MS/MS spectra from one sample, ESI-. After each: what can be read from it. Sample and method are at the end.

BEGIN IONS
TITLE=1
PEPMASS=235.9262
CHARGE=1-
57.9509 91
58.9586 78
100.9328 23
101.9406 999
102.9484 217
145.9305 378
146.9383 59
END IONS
Reads as inorganic or metal-containing ion. Eluted at 0.2 min. Collision energy 35.

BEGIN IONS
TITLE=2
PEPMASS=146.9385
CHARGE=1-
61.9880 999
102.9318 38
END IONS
Probably not a sample metabolite as such: iron adduct ion, FeC2H3O4-. This scan alone may not settle the call. The spectrum may be mixed. Eluted at 0.3 min. Collision energy 35.

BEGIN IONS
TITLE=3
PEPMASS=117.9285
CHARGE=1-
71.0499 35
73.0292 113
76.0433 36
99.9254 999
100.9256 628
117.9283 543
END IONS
Reads as inorganic or metal-containing ion. Eluted at 0.2 min. Collision energy 35.

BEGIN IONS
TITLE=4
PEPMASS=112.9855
68.9955 999 CF3-
69.0343 121
69.0880 41
84.9906 111 CF3O-
87.0445 48
END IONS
Likely Trifluoroacetic acid, O=C(O)C(F)(F)F (C2HF3O2, [M-H]-). Likely class: Carboxylic acids and derivatives. Eluted at 0.2 min. Collision energy 35.
Ranked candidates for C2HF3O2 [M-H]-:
Trifluoroacetic acid, O=C(O)C(F)(F)F, p=0.81
not listed, p=0.19

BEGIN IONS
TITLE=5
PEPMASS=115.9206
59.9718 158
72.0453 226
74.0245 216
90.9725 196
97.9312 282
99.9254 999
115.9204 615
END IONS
Formula: undetermined. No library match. Eluted at 0.2 min. Collision energy 35.

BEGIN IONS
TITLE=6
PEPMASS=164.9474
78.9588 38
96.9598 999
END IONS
Reads as inorganic or metal-containing ion. Eluted at 0.3 min. Collision energy 35.

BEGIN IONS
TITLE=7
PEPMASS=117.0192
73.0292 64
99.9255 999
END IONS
Ion formula C4H5O4-; adduct and structure open. Much of the strong signal is not assigned to this ion. The spectrum may be mixed. Eluted at 0.2 min. Collision energy 35.

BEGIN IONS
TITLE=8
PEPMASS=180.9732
72.0983 110
90.9040 210
92.9196 973
92.9934 999
112.9853 991 C2F3O2-
136.9094 182
136.9832 522 C2HF3NaO2-
END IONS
Tentatively Trifluoroacetic acid, O=C(O)C(F)(F)F (C2HF3O2, [M-H+HCOONa]-). Another ion of the same compound would help confirm this. The spectrum may be mixed. Eluted at 0.2 min. Collision energy 35.

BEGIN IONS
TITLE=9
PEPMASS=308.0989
87.0085 999 C3H3O3-
89.9811 49
98.0609 176 C5H8NO-
101.9406 78
109.1174 45
146.0163 72
170.0458 142 C7H8NO4-
173.8708 114
183.9521 55
217.8602 124
END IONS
Tentatively N-acetylneuraminate, CC(=O)NC1C(O)CC(O)(C(=O)O)OC1C(O)C(O)CO (C11H19NO9, [M-H]-). The spectrum may be mixed. Eluted at 0.3 min. Collision energy 35.
Ranked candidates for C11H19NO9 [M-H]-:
N-acetylneuraminate, CC(=O)NC1C(O)CC(O)(C(=O)O)OC1C(O)C(O)CO, p=0.57
Aceneuramic acid, CC(=O)NC(C(O)CC(=O)C(=O)O)C(O)C(O)C(O)CO, p=0.10
not listed, p=0.33

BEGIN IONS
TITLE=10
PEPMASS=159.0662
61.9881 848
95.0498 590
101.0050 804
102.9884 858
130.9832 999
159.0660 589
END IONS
Tentative composition C7H11O4-. This scan alone may not settle the call. Much of the strong signal is not assigned to this ion. Eluted at 0.2 min. Collision energy 35.

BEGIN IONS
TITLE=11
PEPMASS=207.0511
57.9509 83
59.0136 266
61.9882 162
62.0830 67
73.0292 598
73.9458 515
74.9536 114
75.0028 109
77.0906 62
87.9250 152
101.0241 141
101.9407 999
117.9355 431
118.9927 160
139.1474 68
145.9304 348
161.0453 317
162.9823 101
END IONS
Ion formula C7H11O7-; adduct and structure open. Much of the strong signal is not assigned to this ion. Eluted at 0.2 min. Collision energy 35.

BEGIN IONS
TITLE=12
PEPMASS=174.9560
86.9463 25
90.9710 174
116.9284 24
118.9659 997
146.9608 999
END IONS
Probably not a sample metabolite as such: calcium adduct ion, CaC3H3O6-. Eluted at 0.2 min. Collision energy 35.

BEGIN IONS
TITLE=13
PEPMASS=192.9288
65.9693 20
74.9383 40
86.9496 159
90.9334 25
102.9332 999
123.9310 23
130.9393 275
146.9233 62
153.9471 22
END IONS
Reads as inorganic or metal-containing ion. Eluted at 0.2 min. Collision energy 35.

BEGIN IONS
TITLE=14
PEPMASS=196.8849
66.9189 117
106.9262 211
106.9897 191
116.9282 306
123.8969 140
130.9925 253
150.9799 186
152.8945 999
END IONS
Reads as inorganic or metal-containing ion. Eluted at 0.3 min. Collision energy 35.

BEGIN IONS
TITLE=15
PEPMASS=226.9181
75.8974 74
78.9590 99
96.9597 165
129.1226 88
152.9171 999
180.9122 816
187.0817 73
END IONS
Reads as inorganic or metal-containing ion. Eluted at 0.2 min. Collision energy 35.

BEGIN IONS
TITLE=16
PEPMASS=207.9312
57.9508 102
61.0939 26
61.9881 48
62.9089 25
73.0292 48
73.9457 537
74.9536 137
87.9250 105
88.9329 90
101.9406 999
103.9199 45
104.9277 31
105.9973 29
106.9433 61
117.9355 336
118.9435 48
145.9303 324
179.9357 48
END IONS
Reads as inorganic or metal-containing ion. Eluted at 0.2 min. Collision energy 35.

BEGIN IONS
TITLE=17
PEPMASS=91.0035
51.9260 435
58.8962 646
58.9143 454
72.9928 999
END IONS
Reads as inorganic or metal-containing ion. Eluted at 0.3 min. Collision energy 35.

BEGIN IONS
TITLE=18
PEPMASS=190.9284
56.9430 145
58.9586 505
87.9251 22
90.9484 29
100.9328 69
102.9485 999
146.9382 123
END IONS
Reads as inorganic or metal-containing ion. Eluted at 0.2 min. Collision energy 35.

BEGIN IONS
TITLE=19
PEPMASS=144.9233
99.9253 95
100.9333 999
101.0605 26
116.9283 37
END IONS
Reads as inorganic or metal-containing ion. Eluted at 0.3 min. Collision energy 35.

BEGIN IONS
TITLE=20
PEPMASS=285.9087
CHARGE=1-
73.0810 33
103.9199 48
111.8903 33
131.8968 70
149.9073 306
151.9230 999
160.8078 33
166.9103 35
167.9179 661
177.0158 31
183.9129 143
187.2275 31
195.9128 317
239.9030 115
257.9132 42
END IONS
Reads as inorganic or metal-containing ion. Eluted at 0.2 min. Collision energy 35.

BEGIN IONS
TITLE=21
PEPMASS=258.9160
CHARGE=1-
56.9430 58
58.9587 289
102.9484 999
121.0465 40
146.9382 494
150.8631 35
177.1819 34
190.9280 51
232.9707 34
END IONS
Reads as inorganic or metal-containing ion. Eluted at 0.2 min. Collision energy 35.

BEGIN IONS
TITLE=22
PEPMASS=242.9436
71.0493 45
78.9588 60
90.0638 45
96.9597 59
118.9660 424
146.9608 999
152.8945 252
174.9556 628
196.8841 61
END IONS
Reads as inorganic or metal-containing ion. Eluted at 0.3 min. Collision energy 35.

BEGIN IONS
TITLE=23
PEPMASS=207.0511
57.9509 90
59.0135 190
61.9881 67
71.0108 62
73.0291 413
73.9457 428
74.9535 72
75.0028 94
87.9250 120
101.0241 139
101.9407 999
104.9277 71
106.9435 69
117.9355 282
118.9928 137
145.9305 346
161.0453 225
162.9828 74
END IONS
Ion formula C7H11O7-; adduct and structure open. Much of the strong signal is not assigned to this ion. Eluted at 0.3 min. Collision energy 35.

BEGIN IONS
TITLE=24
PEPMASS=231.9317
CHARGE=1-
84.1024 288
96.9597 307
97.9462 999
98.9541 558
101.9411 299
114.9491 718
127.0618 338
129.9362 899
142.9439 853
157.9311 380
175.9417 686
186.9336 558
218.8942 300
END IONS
Reads as inorganic or metal-containing ion. Eluted at 0.2 min. Collision energy 35.

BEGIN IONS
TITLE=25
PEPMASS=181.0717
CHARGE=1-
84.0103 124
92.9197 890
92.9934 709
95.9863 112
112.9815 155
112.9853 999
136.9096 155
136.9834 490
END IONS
Tentative composition C6H13O6-. This scan alone may not settle the call. Much of the strong signal is not assigned to this ion. The spectrum may be mixed. Eluted at 0.3 min. Collision energy 35.

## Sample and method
Source: Homo sapiens
Instrument: Thermo Fusion Tribrid Orbitrap
This injection: clinical group: non-IBD control; treatment: none (non-IBD control); material: colon biopsy; chromatography: Reversed phase; ACQUITY UPLC CSH C18 (100 x 1 mm, 1.7 um); sample source: Biopsy; factor: Control
Study: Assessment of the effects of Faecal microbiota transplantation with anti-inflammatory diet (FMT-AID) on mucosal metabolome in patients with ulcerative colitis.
